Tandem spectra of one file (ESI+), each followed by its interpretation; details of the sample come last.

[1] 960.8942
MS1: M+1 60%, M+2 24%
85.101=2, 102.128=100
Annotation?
Ion formula probably C61H118NO6+. (p = 0.59). RT 1574 s. Collision energy 30.

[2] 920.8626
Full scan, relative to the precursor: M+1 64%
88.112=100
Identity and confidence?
Ion formula C58H114NO6+; adduct and structure open. A better scan would help confirm this. (p = 0.91). RT 1575 s. Collision energy 30.

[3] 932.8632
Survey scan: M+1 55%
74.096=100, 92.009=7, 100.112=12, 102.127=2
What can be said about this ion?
Ion formula probably C59H114NO6+. Class: Glycerolipids. (p = 0.89). RT 1576 s. Collision energy 30.

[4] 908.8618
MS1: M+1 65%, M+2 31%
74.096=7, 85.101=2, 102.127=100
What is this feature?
Ion formula probably C57H114NO6+. (p = 0.79). RT 1579 s. Collision energy 30.

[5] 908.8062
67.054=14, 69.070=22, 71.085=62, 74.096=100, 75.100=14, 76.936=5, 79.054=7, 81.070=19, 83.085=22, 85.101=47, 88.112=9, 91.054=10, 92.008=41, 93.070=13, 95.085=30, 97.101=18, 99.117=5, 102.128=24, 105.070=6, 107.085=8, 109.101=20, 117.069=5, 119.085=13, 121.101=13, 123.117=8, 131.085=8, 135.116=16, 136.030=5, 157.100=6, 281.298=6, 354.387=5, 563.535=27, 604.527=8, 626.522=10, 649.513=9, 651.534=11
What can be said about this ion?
Ion formula C59H106NO5+; adduct and structure open. Class: Glycerolipids. A better scan would help confirm this. (p = 0.91). RT 1570 s. Collision energy 30.
Annotated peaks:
67.054 = C5H7+
69.070 = C5H9+
71.085 = C5H11+
79.054 = C6H7+
81.070 = C6H9+
83.085 = C6H11+
85.101 = C6H13+
91.054 = C7H7+
93.070 = C7H9+
95.085 = C7H11+
97.101 = C7H13+
99.117 = C7H15+
105.070 = C8H9+
107.085 = C8H11+
109.101 = C8H13+
117.069 = C9H9+
119.085 = C9H11+
121.101 = C9H13+
123.117 = C9H15+
131.085 = C10H11+
135.116 = C10H15+
157.100 = C12H13+
604.527 = C38H70NO4+
651.534 = C43H71O4+

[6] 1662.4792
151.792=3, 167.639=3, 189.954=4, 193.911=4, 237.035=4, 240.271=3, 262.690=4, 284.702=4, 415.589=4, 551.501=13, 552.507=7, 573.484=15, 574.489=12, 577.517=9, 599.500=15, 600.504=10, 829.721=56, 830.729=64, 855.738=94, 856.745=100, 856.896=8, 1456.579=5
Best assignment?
Ion formula C106H197O12+; adduct and structure open. Another ion of the same compound would help confirm this. Some main peaks are unassigned, so the spectrum may be mixed. RT 1577 s. Collision energy 30.

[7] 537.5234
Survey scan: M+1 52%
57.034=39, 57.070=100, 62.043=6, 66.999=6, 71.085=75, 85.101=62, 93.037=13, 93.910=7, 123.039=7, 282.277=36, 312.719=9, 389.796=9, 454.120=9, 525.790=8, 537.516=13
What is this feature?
Ion formula probably C35H69O3+. (p = 0.60). RT 1576 s. Collision energy 30.
Annotated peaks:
57.034 = C3H5O+
57.070 = C4H9+
71.085 = C5H11+
85.101 = C6H13+

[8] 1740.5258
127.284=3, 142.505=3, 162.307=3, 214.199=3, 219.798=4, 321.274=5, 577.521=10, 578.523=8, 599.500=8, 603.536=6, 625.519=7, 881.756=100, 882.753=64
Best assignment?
Ion formula probably C110H204NaO12+. Another ion of the same compound would help confirm this. Some main peaks are unassigned, so the spectrum may be mixed. RT 1570 s. Collision energy 30.

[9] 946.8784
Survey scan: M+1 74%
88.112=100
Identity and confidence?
Ion formula probably C60H116NO6+. (p = 0.54). RT 1574 s. Collision energy 30.

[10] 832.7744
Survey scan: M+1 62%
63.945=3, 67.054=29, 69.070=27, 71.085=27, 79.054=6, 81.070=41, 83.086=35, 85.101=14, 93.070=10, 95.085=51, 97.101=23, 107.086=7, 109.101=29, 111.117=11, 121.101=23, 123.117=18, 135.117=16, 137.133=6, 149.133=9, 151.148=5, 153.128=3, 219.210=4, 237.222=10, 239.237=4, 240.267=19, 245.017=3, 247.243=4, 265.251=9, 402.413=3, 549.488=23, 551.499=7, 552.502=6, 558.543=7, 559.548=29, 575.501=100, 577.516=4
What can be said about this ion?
Ion formula probably C53H102NO5+. RT 1579 s. Collision energy 30.
Annotated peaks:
67.054 = C5H7+
69.070 = C5H9+
71.085 = C5H11+
79.054 = C6H7+
81.070 = C6H9+
83.086 = C6H11+
85.101 = C6H13+
93.070 = C7H9+
95.085 = C7H11+
97.101 = C7H13+
107.086 = C8H11+
109.101 = C8H13+
111.117 = C8H15+
121.101 = C9H13+
123.117 = C9H15+
135.117 = C10H15+
137.133 = C10H17+
149.133 = C11H17+
151.148 = C11H19+
240.267 = C16H34N+
265.251 = C18H33O+
549.488 = C35H65O4+
558.543 = C34H72NO4+
575.501 = C37H67O4+

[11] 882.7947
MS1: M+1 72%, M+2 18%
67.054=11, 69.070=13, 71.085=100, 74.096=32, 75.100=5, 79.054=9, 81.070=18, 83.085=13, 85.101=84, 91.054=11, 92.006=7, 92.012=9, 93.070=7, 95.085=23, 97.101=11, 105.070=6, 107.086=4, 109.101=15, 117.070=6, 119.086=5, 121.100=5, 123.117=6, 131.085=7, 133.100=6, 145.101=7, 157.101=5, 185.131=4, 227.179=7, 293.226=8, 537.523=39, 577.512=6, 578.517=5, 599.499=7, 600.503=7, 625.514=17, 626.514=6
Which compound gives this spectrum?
By mass alone: 157.101 C12H13+, 145.101 C11H13+, 133.100 C10H13+, 131.085 C10H11+, 123.117 C9H15+, 121.100 C9H13+, 117.070 C9H9+, 109.101 C8H13+, 105.070 C8H9+, 97.101 C7H13+, 95.085 C7H11+, 93.070 C7H9+, 91.054 C7H7+, 85.101 C6H13+, 83.085 C6H11+, 81.070 C6H9+, 79.054 C6H7+, 74.096 C4H12N+, 71.085 C5H11+, 69.070 C5H9+, 67.054 C5H7+. RT 1576 s. Collision energy 30.

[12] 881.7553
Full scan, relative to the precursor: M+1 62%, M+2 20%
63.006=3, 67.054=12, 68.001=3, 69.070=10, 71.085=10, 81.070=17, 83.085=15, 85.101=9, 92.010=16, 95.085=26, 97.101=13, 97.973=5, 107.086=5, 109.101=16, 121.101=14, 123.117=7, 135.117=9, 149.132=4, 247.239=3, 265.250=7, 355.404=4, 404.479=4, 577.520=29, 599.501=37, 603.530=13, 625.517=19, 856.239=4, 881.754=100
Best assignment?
Likely formula C55H102O6 ([M+Na]+, ion C55H102NaO6+). Class: Glycerolipids. (p = 0.90). RT 1572 s. Collision energy 30.
Annotated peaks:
67.054 = C5H7+
69.070 = C5H9+
71.085 = C5H11+
81.070 = C6H9+
83.085 = C6H11+
85.101 = C6H13+
95.085 = C7H11+
97.101 = C7H13+
107.086 = C8H11+
109.101 = C8H13+
121.101 = C9H13+
123.117 = C9H15+
135.117 = C10H15+
149.132 = C11H17+
603.530 = C37H72NaO4+
625.517 = C39H70NaO4+
881.754 = C55H102NaO6+ precursor

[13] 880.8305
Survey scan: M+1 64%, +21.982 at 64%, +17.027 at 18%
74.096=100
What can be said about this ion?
Ion formula C55H110NO6+; adduct and structure open. A better scan would help confirm this. (p = 0.90). RT 1579 s. Collision energy 30.

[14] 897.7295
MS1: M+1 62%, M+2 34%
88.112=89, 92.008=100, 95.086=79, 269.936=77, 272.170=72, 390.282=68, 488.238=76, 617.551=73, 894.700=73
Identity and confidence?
Ion formula probably C55H102KO6+. Another ion of the same compound would help confirm this. Some main peaks are unassigned, so the spectrum may be mixed. RT 1571 s. Collision energy 30.

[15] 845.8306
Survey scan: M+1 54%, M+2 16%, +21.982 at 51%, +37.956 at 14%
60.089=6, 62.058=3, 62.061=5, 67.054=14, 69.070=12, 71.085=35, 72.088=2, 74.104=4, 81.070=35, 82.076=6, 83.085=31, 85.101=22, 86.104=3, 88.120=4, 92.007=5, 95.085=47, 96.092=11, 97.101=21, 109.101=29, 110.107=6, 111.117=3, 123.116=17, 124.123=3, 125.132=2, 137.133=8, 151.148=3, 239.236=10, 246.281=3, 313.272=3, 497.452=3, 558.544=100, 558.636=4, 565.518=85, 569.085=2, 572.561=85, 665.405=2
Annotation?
By mass alone: 137.133 C10H17+, 123.116 C9H15+, 109.101 C8H13+, 97.101 C7H13+, 95.085 C7H11+, 85.101 C6H13+, 83.085 C6H11+, 81.070 C6H9+, 71.085 C5H11+, 69.070 C5H9+, 67.054 C5H7+. RT 1580 s. Collision energy 30.

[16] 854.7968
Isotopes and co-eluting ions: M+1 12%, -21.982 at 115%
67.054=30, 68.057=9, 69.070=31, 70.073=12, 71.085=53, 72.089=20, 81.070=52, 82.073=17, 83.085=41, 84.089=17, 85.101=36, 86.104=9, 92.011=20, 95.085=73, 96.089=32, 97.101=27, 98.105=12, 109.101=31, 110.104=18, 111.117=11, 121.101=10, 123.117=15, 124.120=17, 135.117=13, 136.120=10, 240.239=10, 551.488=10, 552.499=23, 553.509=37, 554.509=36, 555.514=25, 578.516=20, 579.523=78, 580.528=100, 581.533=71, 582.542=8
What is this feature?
By mass alone: 135.117 C10H15+, 123.117 C9H15+, 121.101 C9H13+, 111.117 C8H15+, 109.101 C8H13+, 97.101 C7H13+, 95.085 C7H11+, 85.101 C6H13+, 83.085 C6H11+, 81.070 C6H9+, 71.085 C5H11+, 69.070 C5H9+, 67.054 C5H7+. RT 1576 s. Collision energy 30.

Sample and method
Species: Mus musculus
Instrument: Thermo Q Exactive Orbitrap
Run details: strain: 3T3-L1; treatment: iso-FA 16:0[D7] tracer; material: differentiated adipocytes (cultured cells); dose: 100 uM; cobalamin: 500 nM; time: 96 h; genotype: Bckdha knockout
Study: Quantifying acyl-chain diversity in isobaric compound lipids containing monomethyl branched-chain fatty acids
